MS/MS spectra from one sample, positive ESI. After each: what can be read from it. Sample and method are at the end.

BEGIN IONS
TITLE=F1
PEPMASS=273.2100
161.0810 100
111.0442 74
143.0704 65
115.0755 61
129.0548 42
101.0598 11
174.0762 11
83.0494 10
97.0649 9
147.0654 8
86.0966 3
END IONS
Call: Unknown. tR 1.3 min.

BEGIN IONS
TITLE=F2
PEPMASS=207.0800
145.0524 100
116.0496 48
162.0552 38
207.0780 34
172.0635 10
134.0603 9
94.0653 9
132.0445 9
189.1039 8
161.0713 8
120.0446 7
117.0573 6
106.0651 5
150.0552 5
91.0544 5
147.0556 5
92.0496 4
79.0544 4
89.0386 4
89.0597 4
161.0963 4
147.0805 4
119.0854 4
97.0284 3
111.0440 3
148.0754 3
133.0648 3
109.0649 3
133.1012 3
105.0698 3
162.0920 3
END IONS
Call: No annotation. tR 1.9 min.

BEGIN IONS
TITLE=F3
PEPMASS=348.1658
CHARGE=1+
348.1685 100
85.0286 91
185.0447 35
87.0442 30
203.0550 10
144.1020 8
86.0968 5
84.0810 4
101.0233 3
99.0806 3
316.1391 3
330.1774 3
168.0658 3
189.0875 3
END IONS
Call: Low-mass fragments fit 144.1020 C7H14NO2+, 87.0442 C4H7O2+, 86.0968 C5H12N+, 85.0286 C4H5O2+. tR 2.4 min.

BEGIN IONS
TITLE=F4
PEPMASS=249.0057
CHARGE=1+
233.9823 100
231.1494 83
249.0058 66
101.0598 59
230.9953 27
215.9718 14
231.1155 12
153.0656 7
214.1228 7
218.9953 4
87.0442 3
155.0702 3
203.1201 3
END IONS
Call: Losses from the precursor: H2O to 230.9953. tR 2.5 min.

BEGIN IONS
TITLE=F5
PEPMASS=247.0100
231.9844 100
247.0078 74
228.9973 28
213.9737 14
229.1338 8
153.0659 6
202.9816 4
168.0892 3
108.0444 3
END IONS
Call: Ion C8H12BrN2O2+, likely [M+H]+ of C8H11BrN2O2; structure open. Confidence 0.79. tR 2.5 min.
Peaks:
247.0078 C8H12BrN2O2+ (precursor)
231.9844 C7H9BrN2O2+•
228.9973 C8H10BrN2O+ (H2O lost)
213.9737 C7H7BrN2O+•
153.0659 C7H9N2O2+ (CH3Br lost)

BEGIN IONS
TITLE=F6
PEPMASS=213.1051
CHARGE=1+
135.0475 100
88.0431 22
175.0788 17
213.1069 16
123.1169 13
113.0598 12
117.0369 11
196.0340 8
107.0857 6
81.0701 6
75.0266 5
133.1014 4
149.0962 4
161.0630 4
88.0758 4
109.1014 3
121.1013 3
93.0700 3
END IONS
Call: Low-mass fragments fit 123.1169 C9H15+, 107.0857 C8H11+, 81.0701 C6H9+. tR 2.5 min.

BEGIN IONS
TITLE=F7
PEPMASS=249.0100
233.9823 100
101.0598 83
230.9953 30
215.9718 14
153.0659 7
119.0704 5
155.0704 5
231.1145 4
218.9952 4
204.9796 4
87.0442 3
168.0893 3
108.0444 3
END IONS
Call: Not annotated. tR 2.6 min.

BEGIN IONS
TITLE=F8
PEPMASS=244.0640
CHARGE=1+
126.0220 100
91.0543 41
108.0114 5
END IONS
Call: Tentatively phenylacetyltaurine, O=C(Cc1ccccc1)NCCS(=O)(=O)O (C10H13NO4S, [M+H]+). Confidence 0.67. tR 2.8 min.
Peaks:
126.0220 C2H8NO3S+ (C8H6O lost)
108.0114 C2H6NO2S+ (C8H8O2 lost)
91.0543 C7H7+ (C3H7NO4S lost)
Ranked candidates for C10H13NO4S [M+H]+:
phenylacetyltaurine, O=C(Cc1ccccc1)NCCS(=O)(=O)O 0.67
not listed 0.33

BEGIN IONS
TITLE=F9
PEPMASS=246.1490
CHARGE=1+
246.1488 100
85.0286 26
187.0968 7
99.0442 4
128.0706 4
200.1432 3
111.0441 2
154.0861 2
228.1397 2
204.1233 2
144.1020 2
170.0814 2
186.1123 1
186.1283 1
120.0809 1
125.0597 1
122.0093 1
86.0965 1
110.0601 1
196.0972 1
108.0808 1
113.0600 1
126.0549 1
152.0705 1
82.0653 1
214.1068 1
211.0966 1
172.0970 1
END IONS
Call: Ion C15H20NO2+, likely [M+H]+ of C15H19NO2; structure open. Confidence 0.71. tR 3.0 min.
Peaks:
246.1488 C15H20NO2+ (precursor)
200.1432 C14H18N+ (CH2O2 lost)
186.1283 C13H16N+ (C2H4O2 lost)
154.0861 C8H12NO2+ (C7H8 lost)
144.1020 C7H14NO2+ (C8H6 lost)
128.0706 C6H10NO2+ (C9H10 lost)
125.0597 C7H9O2+ (C8H11N lost)
120.0809 C8H10N+ (C7H10O2 lost)
111.0441 C6H7O2+ (C9H13N lost)
99.0442 C5H7O2+ (C10H13N lost)
86.0965 C5H12N+ (C10H8O2 lost)
85.0286 C4H5O2+ (C11H15N lost)

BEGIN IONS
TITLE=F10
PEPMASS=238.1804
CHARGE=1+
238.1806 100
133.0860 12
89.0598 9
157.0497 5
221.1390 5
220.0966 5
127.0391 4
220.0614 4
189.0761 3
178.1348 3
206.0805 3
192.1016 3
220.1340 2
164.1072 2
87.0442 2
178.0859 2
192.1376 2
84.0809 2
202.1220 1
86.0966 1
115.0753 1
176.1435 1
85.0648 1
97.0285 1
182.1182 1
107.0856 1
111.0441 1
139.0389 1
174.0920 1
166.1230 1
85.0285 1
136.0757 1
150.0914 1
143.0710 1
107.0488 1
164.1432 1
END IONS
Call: Tentative composition C14H24NO2+. tR 3.1 min.

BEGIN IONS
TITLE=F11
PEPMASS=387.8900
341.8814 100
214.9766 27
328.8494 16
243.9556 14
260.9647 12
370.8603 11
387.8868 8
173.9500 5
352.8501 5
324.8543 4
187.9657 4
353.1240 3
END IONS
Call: Likely inorganic or metal-containing ion. Confidence 0.80. tR 3.4 min.

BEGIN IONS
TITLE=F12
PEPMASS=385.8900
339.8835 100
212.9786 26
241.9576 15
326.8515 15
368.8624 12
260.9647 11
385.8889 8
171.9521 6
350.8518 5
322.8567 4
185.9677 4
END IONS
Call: Likely inorganic or metal-containing ion. Confidence 0.80. tR 3.4 min.

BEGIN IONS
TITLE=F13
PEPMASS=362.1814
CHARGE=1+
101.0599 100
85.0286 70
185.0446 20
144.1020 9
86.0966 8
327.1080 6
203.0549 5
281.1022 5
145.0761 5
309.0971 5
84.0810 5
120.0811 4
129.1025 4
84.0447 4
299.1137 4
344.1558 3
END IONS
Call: Formula candidates: C16H28NO8+ (76% of fragment height). If C16H28NO8+: fragment formulas: 281.1022 C14H17O6+, 203.0549 C8H11O6+, 185.0446 C8H9O5+, 101.0599 C5H9O2+, 85.0286 C4H5O2+. tR 3.4 min.

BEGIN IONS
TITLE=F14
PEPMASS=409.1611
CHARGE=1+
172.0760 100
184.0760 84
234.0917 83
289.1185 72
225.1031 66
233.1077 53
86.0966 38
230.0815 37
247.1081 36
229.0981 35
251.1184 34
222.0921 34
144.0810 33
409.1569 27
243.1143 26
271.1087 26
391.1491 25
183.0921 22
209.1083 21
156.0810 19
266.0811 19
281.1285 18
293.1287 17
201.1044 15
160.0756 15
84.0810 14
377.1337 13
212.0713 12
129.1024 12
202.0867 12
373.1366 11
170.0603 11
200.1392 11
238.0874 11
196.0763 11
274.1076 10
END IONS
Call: Losses from the precursor: C6H10O5 to 247.1081, C6H12O6 to 229.0981. Formula candidates: C19H25N2O8+ (96% of fragment height). If right, neutral C19H24N2O8, [M+H]+. If C19H25N2O8+: assigned ions: 391.1491 C19H23N2O7+, 377.1337 C18H21N2O7+, 293.1287 C18H17N2O2+, 289.1185 C15H17N2O4+, 281.1285 C17H17N2O2+, 274.1076 C15H16NO4+, 271.1087 C15H15N2O3+, 266.0811 C16H12NO3+, 251.1184 C16H15N2O+, 247.1081 C13H15N2O3+, 234.0917 C16H12NO+, 233.1077 C16H13N2+, 230.0815 C13H12NO3+, 229.0981 C13H13N2O2+, 225.1031 C14H13N2O+, 222.0921 C15H12NO+, 212.0713 C13H10NO2+, 209.1083 C14H13N2+, 202.0867 C12H12NO2+, 196.0763 C13H10NO+, 184.0760 C12H10NO+, 183.0921 C12H11N2+, 172.0760 C11H10NO+, 170.0603 C11H8NO+, 160.0756 C10H10NO+, 156.0810 C11H10N+, 144.0810 C10H10N+, 129.1024 C6H13N2O+, 86.0966 C5H12N+, 84.0810 C5H10N+. tR 3.4 min.

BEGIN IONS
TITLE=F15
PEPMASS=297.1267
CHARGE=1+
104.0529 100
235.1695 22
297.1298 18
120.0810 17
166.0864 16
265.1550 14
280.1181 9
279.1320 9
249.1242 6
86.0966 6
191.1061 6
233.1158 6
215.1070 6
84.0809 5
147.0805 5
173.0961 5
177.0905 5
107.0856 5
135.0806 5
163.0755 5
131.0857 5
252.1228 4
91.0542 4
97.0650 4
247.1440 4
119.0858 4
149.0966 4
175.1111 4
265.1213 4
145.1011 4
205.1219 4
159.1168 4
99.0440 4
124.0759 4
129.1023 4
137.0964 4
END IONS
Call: Low-mass fragments fit 120.0810 C8H10N+, 86.0966 C5H12N+. Formula candidates: C14H21N2O3S+ (79% of fragment height). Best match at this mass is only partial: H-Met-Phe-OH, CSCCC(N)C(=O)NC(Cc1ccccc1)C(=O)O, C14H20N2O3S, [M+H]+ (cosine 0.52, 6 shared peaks). tR 3.9 min.

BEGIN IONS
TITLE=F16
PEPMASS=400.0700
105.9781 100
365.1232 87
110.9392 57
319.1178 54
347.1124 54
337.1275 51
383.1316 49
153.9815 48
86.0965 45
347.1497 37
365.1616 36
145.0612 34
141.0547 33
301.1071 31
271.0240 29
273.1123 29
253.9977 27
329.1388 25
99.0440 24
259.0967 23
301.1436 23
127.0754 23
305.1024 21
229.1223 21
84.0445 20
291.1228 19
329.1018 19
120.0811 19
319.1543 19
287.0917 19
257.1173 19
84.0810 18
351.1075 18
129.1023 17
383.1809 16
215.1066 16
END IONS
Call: Low-mass fragments fit 145.0612 C5H9N2O3+, 141.0547 C7H9O3+, 129.1023 C6H13N2O+, 127.0754 C7H11O2+, 120.0811 C8H10N+, 99.0440 C5H7O2+, 86.0965 C5H12N+, 84.0810 C5H10N+, 84.0445 C4H6NO+. tR 4.0 min.

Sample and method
Source given for the study: environmental samples
Instrument: Q Exactive
Preparation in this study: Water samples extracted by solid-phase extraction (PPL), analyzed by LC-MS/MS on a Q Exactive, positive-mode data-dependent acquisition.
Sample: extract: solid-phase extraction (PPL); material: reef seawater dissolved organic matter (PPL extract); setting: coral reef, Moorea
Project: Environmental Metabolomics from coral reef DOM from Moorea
